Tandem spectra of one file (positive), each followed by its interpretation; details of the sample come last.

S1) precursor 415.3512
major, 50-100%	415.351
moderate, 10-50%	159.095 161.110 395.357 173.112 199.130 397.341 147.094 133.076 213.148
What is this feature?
Unassigned. RT 410 s.

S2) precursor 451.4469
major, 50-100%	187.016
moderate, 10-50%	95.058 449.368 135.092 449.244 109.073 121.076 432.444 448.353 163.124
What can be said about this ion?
By mass alone: 121.076 C7H9N2+. RT 444 s.

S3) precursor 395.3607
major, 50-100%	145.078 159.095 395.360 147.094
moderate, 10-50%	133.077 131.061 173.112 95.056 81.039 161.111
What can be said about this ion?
By mass alone: 131.061 C8H7N2+. RT 409 s.

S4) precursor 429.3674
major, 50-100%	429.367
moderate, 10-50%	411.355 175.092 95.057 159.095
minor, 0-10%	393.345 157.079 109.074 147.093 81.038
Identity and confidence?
Neutral losses: H2O to 411.355, 2 H2O to 393.345. RT 417 s.

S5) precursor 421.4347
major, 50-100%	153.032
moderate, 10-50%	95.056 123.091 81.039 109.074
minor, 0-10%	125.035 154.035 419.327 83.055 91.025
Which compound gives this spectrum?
By mass alone: 125.035 C5H5N2O2+. RT 440 s.

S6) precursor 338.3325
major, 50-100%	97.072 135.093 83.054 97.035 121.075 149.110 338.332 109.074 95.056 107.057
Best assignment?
No annotation. RT 407 s.

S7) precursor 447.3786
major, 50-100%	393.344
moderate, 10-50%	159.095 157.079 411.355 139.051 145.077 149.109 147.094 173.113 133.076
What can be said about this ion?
By mass alone: 139.051 C6H7N2O2+. RT 423 s.

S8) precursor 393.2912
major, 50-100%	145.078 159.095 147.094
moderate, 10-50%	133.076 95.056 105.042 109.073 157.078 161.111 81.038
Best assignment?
No confident match or formula. RT 408 s.

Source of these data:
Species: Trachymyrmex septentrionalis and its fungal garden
Mass spectrometer: impact HD
Run details: extract: dichloromethane:methanol 2:1; latitude and longitude as deposited: 39.78 N, 74.63 W; material: fungus garden
Dataset: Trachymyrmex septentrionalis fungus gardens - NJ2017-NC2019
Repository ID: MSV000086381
